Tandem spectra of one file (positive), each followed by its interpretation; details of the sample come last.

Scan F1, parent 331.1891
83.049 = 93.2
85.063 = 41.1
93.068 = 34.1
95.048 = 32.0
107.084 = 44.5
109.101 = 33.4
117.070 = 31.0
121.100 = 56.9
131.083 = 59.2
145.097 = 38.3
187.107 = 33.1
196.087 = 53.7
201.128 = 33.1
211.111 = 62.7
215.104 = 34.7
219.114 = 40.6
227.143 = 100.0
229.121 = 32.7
Ion C20H27O4+, likely [M+H]+ of C20H26O4; structure open. It comes off at 5.8 min.

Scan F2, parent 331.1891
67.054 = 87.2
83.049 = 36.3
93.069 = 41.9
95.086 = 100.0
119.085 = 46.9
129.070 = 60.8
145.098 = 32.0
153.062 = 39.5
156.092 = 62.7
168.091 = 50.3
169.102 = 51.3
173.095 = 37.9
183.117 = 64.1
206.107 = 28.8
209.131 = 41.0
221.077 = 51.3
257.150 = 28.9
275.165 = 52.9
Ion C20H27O4+, likely [M+H]+ of C20H26O4; structure open. It comes off at 5.8 min.

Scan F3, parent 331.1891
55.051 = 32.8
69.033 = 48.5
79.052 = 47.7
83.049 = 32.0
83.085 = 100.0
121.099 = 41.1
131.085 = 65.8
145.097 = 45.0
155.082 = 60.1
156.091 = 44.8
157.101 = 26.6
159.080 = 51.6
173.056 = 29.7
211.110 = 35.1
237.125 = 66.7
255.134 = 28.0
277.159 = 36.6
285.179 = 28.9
Ion C20H27O4+, likely [M+H]+ of C20H26O4; structure open. It comes off at 5.8 min.

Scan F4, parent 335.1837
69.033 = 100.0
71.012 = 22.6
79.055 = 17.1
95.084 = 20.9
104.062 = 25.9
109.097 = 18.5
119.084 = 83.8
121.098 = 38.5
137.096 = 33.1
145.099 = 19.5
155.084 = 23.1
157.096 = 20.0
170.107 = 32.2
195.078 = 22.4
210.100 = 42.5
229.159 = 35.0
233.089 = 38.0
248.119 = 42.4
Best ion formula, uncertain: C19H27O5+. It comes off at 5.8 min.

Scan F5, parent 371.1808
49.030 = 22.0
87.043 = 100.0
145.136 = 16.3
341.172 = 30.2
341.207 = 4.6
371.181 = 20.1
Best ion formula, uncertain: C20H28NaO5+. A better scan would help confirm this. It comes off at 5.8 min.

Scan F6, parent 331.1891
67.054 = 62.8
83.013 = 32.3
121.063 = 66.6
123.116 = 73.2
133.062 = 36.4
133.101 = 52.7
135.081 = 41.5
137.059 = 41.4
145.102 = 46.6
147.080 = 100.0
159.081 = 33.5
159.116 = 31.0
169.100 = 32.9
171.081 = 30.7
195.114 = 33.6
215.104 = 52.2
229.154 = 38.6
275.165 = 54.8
The ion is C20H27O4+. It comes off at 5.8 min.

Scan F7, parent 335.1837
55.053 = 16.3
69.033 = 66.0 [C4H5O+]
85.065 = 54.9 [C5H9O+]
93.070 = 49.5 [C7H9+]
95.054 = 67.6
95.085 = 47.7 [C7H11+]
97.062 = 18.6
105.066 = 27.7
109.064 = 100.0
119.086 = 46.6 [C9H11+]
123.077 = 45.5
139.112 = 55.4 [C9H15O+]
161.133 = 24.7 [C12H17+]
183.117 = 42.0 [C14H15+]
191.106 = 26.2 [C12H15O2+]
201.163 = 37.1
213.127 = 18.8 [C15H17O+]
215.103 = 33.3
The ion is C19H27O5+. Estimated probability 0.92. It comes off at 5.8 min.
Possible structures for C19H26O5 [M+H]+ (probability): 8-Dihydrotrichothecinol A, CC=CC(=O)OC1C(O)C2OC3C=C(C)CCC3(C)C1(C)C21CO1: 13%; CC=CC(=O)OC1C2OC3C=C(C)CCC3(C)C(C)(C1O)C21CO1: 10%; CC=CC(=O)OC1CC2OC3C=C(CO)CCC3(C)C1(C)C21CO1: 9%; Trichothecinol B, CC=CC(=O)OC1CC2OC3C=C(C)C(O)CC3(C)C1(C)C21CO1: 7%; something else: 61%

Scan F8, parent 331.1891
69.071 = 100.0 [C5H9+]
107.052 = 41.7
107.086 = 60.4 [C8H11+]
131.085 = 37.7 [C10H11+]
137.059 = 28.7 [C8H9O2+]
145.102 = 34.6 [C11H13+]
147.083 = 36.6
147.118 = 35.9 [C11H15+]
149.129 = 36.3
173.095 = 40.3
185.096 = 52.4 [C13H13O+]
199.112 = 50.1 [C14H15O+]
199.149 = 34.0
201.128 = 29.1 [C14H17O+]
213.128 = 32.8 [C15H17O+]
216.113 = 35.1
225.126 = 37.3
227.145 = 36.8
Ion C20H27O4+, likely [M+H]+ of C20H26O4; structure open. Estimated probability 0.71. It comes off at 5.9 min.
Possible structures for C20H26O4 [M+H]+ (probability): CC=C(C)C(=O)OC1c2c(C)coc2CC23OC2CCC(C)C13C: 14%; CC=C(C)C(=O)OC1CCC2Cc3occ(C)c3C3OCC23C1C: 7%; something else: 79%

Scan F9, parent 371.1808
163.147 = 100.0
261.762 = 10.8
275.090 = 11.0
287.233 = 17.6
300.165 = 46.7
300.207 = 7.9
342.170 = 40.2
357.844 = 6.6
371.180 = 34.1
Best ion formula, uncertain: C20H28NaO5+. A better scan would help confirm this. It comes off at 5.9 min.

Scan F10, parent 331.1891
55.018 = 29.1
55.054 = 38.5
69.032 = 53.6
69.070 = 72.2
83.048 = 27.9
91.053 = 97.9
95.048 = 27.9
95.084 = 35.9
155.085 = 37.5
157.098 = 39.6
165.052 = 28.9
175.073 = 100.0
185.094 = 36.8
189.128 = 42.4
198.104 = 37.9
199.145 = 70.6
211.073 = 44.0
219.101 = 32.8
The ion is C20H27O4+. It comes off at 5.9 min.

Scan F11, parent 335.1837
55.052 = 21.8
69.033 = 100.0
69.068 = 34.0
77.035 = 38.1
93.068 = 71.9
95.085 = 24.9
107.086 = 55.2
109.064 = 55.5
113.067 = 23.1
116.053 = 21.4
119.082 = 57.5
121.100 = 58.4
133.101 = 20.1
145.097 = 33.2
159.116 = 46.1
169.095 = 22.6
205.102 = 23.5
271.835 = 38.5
The ion is C19H27O5+. Some main peaks are unassigned, so the spectrum may be mixed. It comes off at 5.9 min.

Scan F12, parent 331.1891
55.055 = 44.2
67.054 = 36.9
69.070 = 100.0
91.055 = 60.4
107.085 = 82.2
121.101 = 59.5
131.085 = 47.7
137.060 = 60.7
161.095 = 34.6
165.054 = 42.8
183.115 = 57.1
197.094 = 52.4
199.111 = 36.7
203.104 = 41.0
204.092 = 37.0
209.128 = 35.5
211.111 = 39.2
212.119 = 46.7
Ion C20H27O4+, likely [M+H]+ of C20H26O4; structure open. It comes off at 5.9 min.

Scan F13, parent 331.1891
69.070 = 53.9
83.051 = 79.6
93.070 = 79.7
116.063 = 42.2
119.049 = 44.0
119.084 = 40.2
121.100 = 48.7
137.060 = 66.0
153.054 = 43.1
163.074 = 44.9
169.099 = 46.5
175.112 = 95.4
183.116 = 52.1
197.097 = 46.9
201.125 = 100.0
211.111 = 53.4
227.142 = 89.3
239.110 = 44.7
The ion is C20H27O4+. It comes off at 5.9 min.

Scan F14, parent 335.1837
55.055 = 24.8 [C4H7+]
69.033 = 65.7 [C4H5O+]
79.054 = 12.9 [C6H7+]
85.064 = 12.3
93.069 = 31.7 [C7H9+]
99.080 = 12.6 [C6H11O+]
105.069 = 22.1 [C8H9+]
109.064 = 36.9 [C7H9O+]
119.085 = 27.7 [C9H11+]
121.100 = 100.0
123.079 = 21.8
137.023 = 13.6 [C7H5O3+]
141.055 = 11.9 [C7H9O3+]
143.084 = 12.0
147.117 = 23.2 [C11H15+]
161.132 = 13.7 [C12H17+]
168.094 = 11.1 [C13H12+•]
201.085 = 11.6
Best ion formula, uncertain: C19H27O5+. Estimated probability 0.86. It comes off at 5.9 min.

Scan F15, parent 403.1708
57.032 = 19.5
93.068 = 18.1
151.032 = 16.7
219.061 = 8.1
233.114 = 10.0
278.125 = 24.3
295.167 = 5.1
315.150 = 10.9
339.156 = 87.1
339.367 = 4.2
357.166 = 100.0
Best ion formula, uncertain: C20H28NaO7+. It comes off at 5.9 min.

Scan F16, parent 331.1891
55.055 = 94.9 [C4H7+]
57.034 = 96.2 [C3H5O+]
69.069 = 48.2
83.049 = 40.7 [C5H7O+]
93.069 = 36.6 [C7H9+]
109.101 = 93.1 [C8H13+]
123.045 = 54.0 [C7H7O2+]
147.117 = 36.0 [C11H15+]
159.115 = 48.3
161.095 = 46.5 [C11H13O+]
169.103 = 100.0
187.151 = 37.6
192.079 = 59.3
197.094 = 60.6
197.130 = 39.3
227.112 = 36.7
227.141 = 95.8
285.186 = 56.1 [C19H25O2+ loss of CH2O2]
Ion C20H27O4+, likely [M+H]+ of C20H26O4; structure open. Estimated probability 0.72. It comes off at 5.9 min.
Possible structures for C20H26O4 [M+H]+ (probability): Crinipellin A, C=C1C(=O)C2OC23C1CC12CCC(C(C)C)C1(C)C(O)C(=O)C32C: 19%; CC=C(C)C(=O)OC1CCC2Cc3occ(C)c3C3OCC23C1C: 5%; something else: 76%

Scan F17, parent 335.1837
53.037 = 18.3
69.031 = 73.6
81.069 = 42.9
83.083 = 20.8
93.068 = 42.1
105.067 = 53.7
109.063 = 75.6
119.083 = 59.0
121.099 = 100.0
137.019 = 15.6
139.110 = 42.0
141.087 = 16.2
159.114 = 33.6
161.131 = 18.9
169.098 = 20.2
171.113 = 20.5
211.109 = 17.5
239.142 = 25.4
Best ion formula, uncertain: C19H27O5+. Some main peaks are unassigned, so the spectrum may be mixed. It comes off at 6.0 min.

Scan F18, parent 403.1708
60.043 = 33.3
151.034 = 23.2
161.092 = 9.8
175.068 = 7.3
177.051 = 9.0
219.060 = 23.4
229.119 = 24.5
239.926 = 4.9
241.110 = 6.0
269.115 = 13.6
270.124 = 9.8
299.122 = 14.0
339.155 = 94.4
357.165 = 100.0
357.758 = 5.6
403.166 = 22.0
Best ion formula, uncertain: C20H28NaO7+. A better scan would help confirm this. It comes off at 6.0 min.

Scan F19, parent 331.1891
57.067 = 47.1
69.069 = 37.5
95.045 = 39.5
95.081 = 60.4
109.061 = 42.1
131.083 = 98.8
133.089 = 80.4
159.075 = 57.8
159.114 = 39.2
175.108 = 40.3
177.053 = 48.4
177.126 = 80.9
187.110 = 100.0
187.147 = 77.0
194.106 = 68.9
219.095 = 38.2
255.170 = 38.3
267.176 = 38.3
Best ion formula, uncertain: C20H27O4+. Some main peaks are unassigned, so the spectrum may be mixed. It comes off at 6.0 min.

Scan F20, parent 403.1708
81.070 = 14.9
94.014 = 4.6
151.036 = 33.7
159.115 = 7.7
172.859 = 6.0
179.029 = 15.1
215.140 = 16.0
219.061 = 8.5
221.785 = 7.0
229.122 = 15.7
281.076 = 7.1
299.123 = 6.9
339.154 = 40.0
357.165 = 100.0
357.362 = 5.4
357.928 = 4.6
Best ion formula, uncertain: C20H28NaO7+. It comes off at 6.0 min.

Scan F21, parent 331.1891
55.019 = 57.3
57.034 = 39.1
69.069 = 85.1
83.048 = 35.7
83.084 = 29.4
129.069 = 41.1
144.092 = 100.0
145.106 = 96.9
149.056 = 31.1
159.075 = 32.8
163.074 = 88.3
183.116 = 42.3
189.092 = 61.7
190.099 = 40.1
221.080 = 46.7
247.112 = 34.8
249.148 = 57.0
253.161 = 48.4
The ion is C20H27O4+. It comes off at 6.0 min.

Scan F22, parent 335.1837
81.071 = 21.4 [C6H9+]
91.052 = 21.7
93.070 = 85.7 [C7H9+]
95.048 = 28.8
109.064 = 60.3
109.100 = 44.0
119.085 = 59.1 [C9H11+]
121.101 = 100.0
122.107 = 35.8
123.081 = 19.2 [C8H11O+]
137.058 = 24.3
139.037 = 17.0
155.071 = 40.2 [C8H11O3+]
159.116 = 21.8 [C12H15+]
161.131 = 37.1
174.099 = 17.2
197.093 = 16.4
263.139 = 21.2
Best ion formula, uncertain: C19H27O5+. Estimated probability 0.76. It comes off at 6.0 min.

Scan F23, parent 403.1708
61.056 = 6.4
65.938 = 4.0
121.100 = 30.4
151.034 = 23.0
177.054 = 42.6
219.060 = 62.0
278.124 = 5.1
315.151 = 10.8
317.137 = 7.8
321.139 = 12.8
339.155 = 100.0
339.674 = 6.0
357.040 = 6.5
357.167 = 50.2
Best ion formula, uncertain: C20H28NaO7+. A better scan would help confirm this. It comes off at 6.0 min.

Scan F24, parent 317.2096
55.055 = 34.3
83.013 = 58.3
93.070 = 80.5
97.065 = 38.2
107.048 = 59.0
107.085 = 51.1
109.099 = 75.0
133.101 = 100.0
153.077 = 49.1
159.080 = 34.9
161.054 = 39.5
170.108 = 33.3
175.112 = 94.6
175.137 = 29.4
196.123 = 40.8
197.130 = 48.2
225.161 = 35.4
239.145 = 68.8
The ion is C20H29O3+. It comes off at 6.0 min.

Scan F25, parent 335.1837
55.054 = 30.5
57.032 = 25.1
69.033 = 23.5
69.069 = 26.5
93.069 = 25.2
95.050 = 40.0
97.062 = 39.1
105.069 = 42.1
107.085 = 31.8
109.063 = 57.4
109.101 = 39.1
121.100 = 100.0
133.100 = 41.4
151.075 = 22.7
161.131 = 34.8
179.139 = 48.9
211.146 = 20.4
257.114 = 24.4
Best ion formula, uncertain: C19H27O5+. It comes off at 6.0 min.

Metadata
Sample origin: Sandwithia guyanensis
MS platform: 6520 Quadrupole Time-of-Flight LC/MS
Preparation in this study: Bark extract fractionated chromatographically; fractions analysed by LC-MS/MS in positive mode on an Agilent 6520 QTOF.
Material: bark
Fraction: F6
Data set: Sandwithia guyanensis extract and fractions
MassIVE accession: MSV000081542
